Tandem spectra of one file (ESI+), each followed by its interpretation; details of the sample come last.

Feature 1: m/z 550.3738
strong (>30%): 135.081 [C9H11O+] 265.180 [C16H25O3+]
medium (5-30%): 173.096 [C12H13O+] 253.142 [C14H21O4+] 266.183 309.206 [C18H29O4+] 533.346 [C31H49O7+ (loss of NH3)]
weak (<5%): 107.049 131.106 136.084 161.095 175.110 175.133 191.107 209.117 267.185 310.208 534.354
Annotation: Tentatively CCCCOCCOCC(O)COc1ccc(C(C)(C)c2ccc(OCC(O)COCCCC)cc2)cc1 (C31H48O7, [M+NH4]+). Class: Benzene and substituted derivatives. Eluted at 6.6 min.
Chance of each structure for C31H48O7 [M+NH4]+: CCCCOCCOCC(O)COc1ccc(C(C)(C)c2ccc(OCC(O)COCCCC)cc2)cc1 (0.63); CC(C)COCCOCC(O)COc1ccc(C(C)(C)c2ccc(OCC(O)COCC(C)C)cc2)cc1 (in silico) (0.03); something else (0.34)

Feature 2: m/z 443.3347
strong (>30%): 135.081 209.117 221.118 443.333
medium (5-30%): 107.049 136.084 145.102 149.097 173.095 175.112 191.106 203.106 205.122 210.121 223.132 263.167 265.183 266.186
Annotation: Low-mass fragments fit 149.097 C10H13O+, 145.102 C11H13+, 135.081 C9H11O+, 107.049 C7H7O+. No confident formula. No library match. Eluted at 6.7 min.

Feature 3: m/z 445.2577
strong (>30%): 135.081 [C9H11O+] 209.117 [C12H17O3+]
medium (5-30%): 107.050 [C7H7O+] 136.084 147.080 [C10H11O+] 149.096 [C10H13O+] 173.096 [C12H13O+] 175.112 [C12H15O+] 191.104 203.107 [C13H15O2+] 210.121 221.117 [C13H17O3+] 223.133 [C13H19O3+] 263.165 [C16H23O3+] 265.180 [C16H25O3+] 277.180 [C17H25O3+] 443.335
weak (<5%): 222.117
Annotation: Tentative composition C26H37O6+. Eluted at 6.7 min.

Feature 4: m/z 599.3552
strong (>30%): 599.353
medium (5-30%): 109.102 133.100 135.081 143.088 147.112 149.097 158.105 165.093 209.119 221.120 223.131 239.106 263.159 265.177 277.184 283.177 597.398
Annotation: Tentative composition C33H52NaO8+. This ion alone may not settle the call. Eluted at 6.7 min.

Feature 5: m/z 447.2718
strong (>30%): 135.080 [C9H11O+] 447.272 [precursor]
medium (5-30%): 136.084 175.115 209.118 [C12H17O3+] 210.119 223.133 [C13H19O3+] 444.336
weak (<5%): 108.053 131.086 [C10H11+] 149.099 203.113 203.143 [C14H19O+] 221.120 224.139 263.164 [C16H23O3+] 335.147 [C16H24NaO6+] 445.339
Annotation: Tentative composition C24H40NaO6+. A better scan would help confirm this. Eluted at 6.8 min.

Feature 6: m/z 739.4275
strong (>30%): 739.425 [precursor]
medium (5-30%): 234.108 612.362 613.361 [C32H53O11+]
weak (<5%): 147.117 [C11H15+] 149.096 [C10H13O+] 172.093 288.155 401.239 [C17H37O10+] 493.268 505.263 511.300 597.390 607.341 [C31H52NaO10+] 614.363 626.375 718.474 719.486
Annotation: Tentative composition C37H64NaO13+. This ion alone may not settle the call. Eluted at 6.8 min.

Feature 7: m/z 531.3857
strong (>30%): 135.080 [C9H11O+] 265.179 [C16H25O3+] 531.386 [precursor]
medium (5-30%): 136.084 173.094 266.183 309.206
weak (<5%): 107.049 [C7H7O+] 175.110 253.141 377.273 443.314 511.408 513.328 529.005 529.355
Annotation: Tentative composition C27H56NaO8+. This ion alone may not settle the call. Eluted at 6.8 min.

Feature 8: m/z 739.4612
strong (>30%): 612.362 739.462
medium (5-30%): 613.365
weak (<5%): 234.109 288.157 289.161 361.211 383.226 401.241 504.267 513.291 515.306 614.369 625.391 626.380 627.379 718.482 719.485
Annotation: Tentatively Veraguamide E, C#CCCCC1OC(=O)C(C(C)C)N(C)C(=O)C2CCCN2C(=O)C(C(C)CC)OC(=O)C(C(C)CC)N(C)C(=O)C(C(C)CC)NC(=O)C1C or a related isomer (C39H64N4O8, [M+Na]+). Class: Peptidomimetics. Eluted at 6.9 min.

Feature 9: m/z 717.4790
strong (>30%): 717.478 [precursor]
medium (5-30%): 135.081 [C9H11O+] 166.121 [C8H14N4+•] 184.132 [C10H18NO2+] 194.117 [C11H16NO2+] 195.118 212.128 [C11H18NO3+] 220.168 [C14H22NO+] 228.159 [C12H22NO3+] 238.179 297.217 [C16H29N2O3+] 325.211 [C17H29N2O4+] 339.229 [C18H31N2O4+] 379.255 [C16H35N4O6+] 470.322 [C24H44N3O6+]
weak (<5%): 229.161 266.174 [C15H24NO3+] 452.310 [C24H42N3O5+]
Annotation: Tentative composition C39H65N4O8+. Class: Peptidomimetics. Eluted at 6.9 min.
Chance of each structure for C39H64N4O8 [M+H]+: Veraguamide E, C#CCCCC1OC(=O)C(C(C)C)N(C)C(=O)C2CCCN2C(=O)C(C(C)CC)OC(=O)C(C(C)CC)N(C)C(=O)C(C(C)CC)NC(=O)C1C (0.32); something else (0.68)

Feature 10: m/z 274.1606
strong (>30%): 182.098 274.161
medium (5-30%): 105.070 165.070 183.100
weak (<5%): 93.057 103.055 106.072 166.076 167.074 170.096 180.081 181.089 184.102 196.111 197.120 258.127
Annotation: The ion is C20H20N+. Eluted at 6.9 min.

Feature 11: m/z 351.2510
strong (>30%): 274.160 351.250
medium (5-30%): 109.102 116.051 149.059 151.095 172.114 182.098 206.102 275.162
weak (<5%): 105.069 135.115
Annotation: The ion is C19H36NaO4+. This ion alone may not settle the call. Eluted at 6.9 min.

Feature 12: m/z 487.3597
strong (>30%): 487.359 [precursor]
medium (5-30%): 135.080 [C9H11O+] 265.179
weak (<5%): 107.048 121.062 145.067 177.128 [C12H17O+] 194.080 209.117 [C12H17O3+] 266.184 271.150 [C12H24NaO5+] 285.132 321.240 383.277
Annotation: Tentative composition C25H52NaO7+. This ion alone may not settle the call. Eluted at 6.9 min.

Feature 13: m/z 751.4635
strong (>30%): 751.463 [precursor]
medium (5-30%): 100.111 [C6H14N+] 206.152 218.117 [C13H16NO2+] 224.166 228.102 [C14H14NO2+] 234.149 [C14H20NO2+] 241.118 [C11H17N2O4+] 246.113 [C14H16NO3+] 276.161 [C16H22NO3+] 277.164 345.219 373.210 374.213 [C25H28NO2+] 469.268 518.318 596.367 [C34H50N3O6+] 749.397
Annotation: C42H63N4O8+; most likely C42H62N4O8 as [M+H]+. No structure assigned. This ion alone may not settle the call. Eluted at 6.9 min.

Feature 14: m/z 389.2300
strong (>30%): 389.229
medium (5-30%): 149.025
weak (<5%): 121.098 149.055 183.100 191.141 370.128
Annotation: Tentative composition C21H34NaO5+. Eluted at 6.9 min.

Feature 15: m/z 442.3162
strong (>30%): 135.080 [C9H11O+] 175.112 [C12H15O+] 209.118 [C12H17O3+] 313.165 [C16H25O6+] 442.315 [precursor]
medium (5-30%): 119.087 121.066 [C8H9O+] 149.097 [C10H13O+] 165.090 173.097 [C12H13O+] 203.105 205.123 [C13H17O2+] 219.129 221.114 233.189 [C16H25O+] 263.164 314.171 425.291 [C24H41O6+ (loss of NH3)]
Annotation: Tentative composition C24H44NO6+. Eluted at 7.0 min.

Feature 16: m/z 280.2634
strong (>30%): 245.227 [C18H29+ (loss of H2O + NH3)] 263.237 [C18H31O+ (loss of NH3)] 280.263 [precursor]
medium (5-30%): 95.086 [C7H11+] 109.101 [C8H13+] 123.117 [C9H15+] 133.100 147.116 [C11H15+] 149.025 151.147 154.123 [C9H16NO+] 161.133 163.148 [C12H19+] 165.161 175.147 179.180 [C13H23+] 181.161 246.231
Annotation: Tentatively the lipid FA 18:2 amide (C18H33NO, [M+H]+). Eluted at 7.1 min.

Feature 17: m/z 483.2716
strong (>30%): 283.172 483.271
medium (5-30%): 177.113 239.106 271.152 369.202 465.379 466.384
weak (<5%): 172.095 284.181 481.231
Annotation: The ion is C27H40NaO6+. This ion alone may not settle the call. Eluted at 7.1 min.

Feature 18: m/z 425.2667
strong (>30%): 425.266 [precursor]
weak (<5%): 105.068 109.101 [C8H13+] 119.084 121.065 [C8H9O+] 197.135 221.120 229.192 281.144 423.248 423.324
Annotation: Tentative composition C25H38NaO4+. Eluted at 7.2 min.

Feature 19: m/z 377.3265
strong (>30%): 195.123 [C8H19O5+]
medium (5-30%): 133.085 134.089 151.096 [C6H15O4+] 177.111 196.125
weak (<5%): 152.103 157.100 178.122 287.236 361.286 375.250 377.322 [precursor]
Annotation: Tentatively 2-[2-[2-(2-tridecoxyethoxy)ethoxy]ethoxy]ethanol, CCCCCCCCCCCCCOCCOCCOCCOCCO or a related isomer (C21H44O5, [M+H]+). Class: Organooxygen compounds. Eluted at 7.2 min.
Chance of each structure for C21H44O5 [M+H]+: 2-[2-[2-(2-tridecoxyethoxy)ethoxy]ethoxy]ethanol, CCCCCCCCCCCCCOCCOCCOCCOCCO (0.57); something else (0.43)

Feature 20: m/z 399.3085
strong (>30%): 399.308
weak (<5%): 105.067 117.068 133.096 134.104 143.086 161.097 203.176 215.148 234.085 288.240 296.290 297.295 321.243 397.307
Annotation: The ion is C21H44NaO5+. This ion alone may not settle the call. Eluted at 7.3 min.

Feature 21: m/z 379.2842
strong (>30%): 269.226 [C20H29+] 287.236 [C20H31O+ (loss of C3H8O3)] 379.284 [precursor]
medium (5-30%): 105.070 [C8H9+] 117.070 [C9H9+] 121.101 [C9H13+] 131.085 [C10H11+] 135.116 [C10H15+] 143.084 [C11H11+] 145.101 [C11H13+] 147.116 [C11H15+] 161.131 [C12H17+] 175.149 [C13H19+] 185.131 189.163 [C14H21+] 195.124 203.178 288.243 [C20H32O+•]
Annotation: C23H39O4+; most likely C23H38O4 as [M+H]+. No structure assigned. Eluted at 7.3 min.

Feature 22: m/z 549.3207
strong (>30%): 135.081 [C9H11O+] 325.179 [C21H25O3+] 549.320 [precursor]
medium (5-30%): 107.049 [C7H7O+] 136.085 145.066 [C10H9O+] 147.082 149.062 173.096 [C12H13O+] 175.112 [C12H15O+] 191.108 [C12H15O2+] 192.108 265.180 [C16H25O3+] 266.183 326.181 327.197 [C21H27O3+] 328.200 486.294
Annotation: Tentative composition C34H45O6+. Eluted at 7.3 min.

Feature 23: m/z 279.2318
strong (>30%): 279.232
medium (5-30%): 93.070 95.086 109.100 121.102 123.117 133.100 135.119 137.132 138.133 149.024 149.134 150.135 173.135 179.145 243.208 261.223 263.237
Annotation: The ion is C18H31O2+. Eluted at 7.4 min.

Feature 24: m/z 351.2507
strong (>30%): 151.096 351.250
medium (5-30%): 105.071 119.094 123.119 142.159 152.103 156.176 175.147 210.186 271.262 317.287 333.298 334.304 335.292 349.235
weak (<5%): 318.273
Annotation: Low-mass fragments fit 142.159 C9H20N+, 105.071 C8H9+. No confident formula. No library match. Eluted at 7.4 min.

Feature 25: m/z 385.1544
strong (>30%): 273.029 [C12H11NaO4P+] 385.154 [precursor]
medium (5-30%): 274.032
weak (<5%): 107.086 135.121 196.114 253.057 259.242 264.179 272.942 275.034 276.029 291.037 292.045 305.250 344.177 383.273 383.334
Annotation: Likely 2-Ethylhexyl diphenyl phosphate, CCCCC(CC)COP(=O)(Oc1ccccc1)Oc1ccccc1 (C20H27O4P, [M+Na]+). Class: Organic phosphoric acids and derivatives. Eluted at 7.5 min.
Chance of each structure for C20H27O4P [M+Na]+: 2-Ethylhexyl diphenyl phosphate, CCCCC(CC)COP(=O)(Oc1ccccc1)Oc1ccccc1 (0.86); something else (0.14)

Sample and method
Organism: Cyanobacteria
Mass spectrometer: maXis
Project: Cyanobacteria Plate 32 33 34
